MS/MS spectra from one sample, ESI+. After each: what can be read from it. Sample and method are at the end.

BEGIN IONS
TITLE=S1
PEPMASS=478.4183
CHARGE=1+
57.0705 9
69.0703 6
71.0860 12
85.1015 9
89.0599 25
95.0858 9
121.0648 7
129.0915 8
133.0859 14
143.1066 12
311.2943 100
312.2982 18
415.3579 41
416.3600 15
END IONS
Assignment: Fragments with one fitting formula: 95.0858 C7H11+, 89.0599 C4H9O2+, 85.1015 C6H13+, 71.0860 C5H11+, 69.0703 C5H9+, 57.0705 C4H9+. Retention 338 s.

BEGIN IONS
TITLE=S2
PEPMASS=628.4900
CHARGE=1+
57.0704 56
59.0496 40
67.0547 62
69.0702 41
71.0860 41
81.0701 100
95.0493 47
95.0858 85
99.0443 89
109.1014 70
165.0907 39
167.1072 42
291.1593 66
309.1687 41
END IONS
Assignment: Fragments with one fitting formula: 109.1014 C8H13+, 95.0858 C7H11+, 81.0701 C6H9+, 71.0860 C5H11+, 69.0702 C5H9+, 67.0547 C5H7+, 59.0496 C3H7O+, 57.0704 C4H9+. Retention 342 s.

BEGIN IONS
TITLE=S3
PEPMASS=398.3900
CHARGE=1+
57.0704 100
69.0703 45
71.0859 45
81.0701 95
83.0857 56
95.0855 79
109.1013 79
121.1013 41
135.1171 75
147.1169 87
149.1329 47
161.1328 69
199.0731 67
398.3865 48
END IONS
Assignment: Fragments with one fitting formula: 161.1328 C12H17+, 149.1329 C11H17+, 147.1169 C11H15+, 135.1171 C10H15+, 121.1013 C9H13+, 109.1013 C8H13+, 95.0855 C7H11+, 83.0857 C6H11+, 81.0701 C6H9+, 71.0859 C5H11+, 69.0703 C5H9+, 57.0704 C4H9+. Retention 348 s.

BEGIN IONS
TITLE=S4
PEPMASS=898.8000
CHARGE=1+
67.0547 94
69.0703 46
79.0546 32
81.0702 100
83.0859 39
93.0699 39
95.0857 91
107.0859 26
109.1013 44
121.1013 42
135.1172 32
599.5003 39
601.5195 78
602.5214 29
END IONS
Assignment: Fragments with one fitting formula: 135.1172 C10H15+, 121.1013 C9H13+, 109.1013 C8H13+, 107.0859 C8H11+, 95.0857 C7H11+, 93.0699 C7H9+, 83.0859 C6H11+, 81.0702 C6H9+, 79.0546 C6H7+, 69.0703 C5H9+, 67.0547 C5H7+. Retention 352 s.

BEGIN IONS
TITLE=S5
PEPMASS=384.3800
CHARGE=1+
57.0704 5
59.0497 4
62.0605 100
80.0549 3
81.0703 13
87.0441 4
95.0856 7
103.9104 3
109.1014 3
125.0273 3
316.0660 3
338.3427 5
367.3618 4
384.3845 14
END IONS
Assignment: Tentatively NAE 22:0, CCCCCCCCCCCCCCCCCCCCCC(=O)NCCO or a related isomer (C24H49NO2, [M+H]+). Retention 356 s.
Ranked candidates for C24H49NO2 [M+H]+: 0.65 NAE 22:0, CCCCCCCCCCCCCCCCCCCCCC(=O)NCCO; 0.35 something else
Peaks: 384.3845 = C24H50NO2+ (precursor); 338.3427 = C22H44NO+; 95.0856 = C7H11+; 81.0703 = C6H9+; 62.0605 = C2H8NO+; 57.0704 = C4H9+

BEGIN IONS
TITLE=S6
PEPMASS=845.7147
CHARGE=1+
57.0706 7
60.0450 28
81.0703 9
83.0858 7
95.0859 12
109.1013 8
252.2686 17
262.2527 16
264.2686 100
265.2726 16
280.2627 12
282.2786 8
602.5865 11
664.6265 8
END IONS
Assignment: Fragments with one fitting formula: 109.1013 C8H13+, 95.0859 C7H11+, 83.0858 C6H11+, 81.0703 C6H9+, 60.0450 C2H6NO+, 57.0706 C4H9+. Retention 358 s.

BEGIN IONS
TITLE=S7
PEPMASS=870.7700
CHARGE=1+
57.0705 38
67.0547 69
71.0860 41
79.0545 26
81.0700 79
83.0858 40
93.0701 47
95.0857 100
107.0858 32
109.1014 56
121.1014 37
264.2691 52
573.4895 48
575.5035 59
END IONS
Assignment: Fragments with one fitting formula: 121.1014 C9H13+, 109.1014 C8H13+, 107.0858 C8H11+, 95.0857 C7H11+, 93.0701 C7H9+, 83.0858 C6H11+, 81.0700 C6H9+, 79.0545 C6H7+, 71.0860 C5H11+, 67.0547 C5H7+, 57.0705 C4H9+. Retention 359 s.

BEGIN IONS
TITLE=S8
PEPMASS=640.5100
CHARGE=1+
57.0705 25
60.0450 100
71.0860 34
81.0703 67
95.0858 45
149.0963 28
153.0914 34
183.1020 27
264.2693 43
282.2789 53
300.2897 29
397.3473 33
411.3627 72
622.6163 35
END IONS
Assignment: Tentative composition C37H70NO7+. This scan alone may not settle the call. Retention 361 s.
Peaks: 300.2897 = C18H38NO2+; 282.2789 = C18H36NO+; 264.2693 = C18H34N+; 183.1020 = C10H15O3+; 153.0914 = C9H13O2+; 149.0963 = C10H13O+; 95.0858 = C7H11+; 81.0703 = C6H9+; 71.0860 = C5H11+; 57.0705 = C4H9+

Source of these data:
Species: Homo sapiens
Instrument: Q Exactive
Study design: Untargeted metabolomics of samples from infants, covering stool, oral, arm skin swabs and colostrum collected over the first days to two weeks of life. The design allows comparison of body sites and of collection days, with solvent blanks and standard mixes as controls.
Time: day 4
Extract: ethanol-water (9:1)
Method: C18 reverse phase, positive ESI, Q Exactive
Material: feces
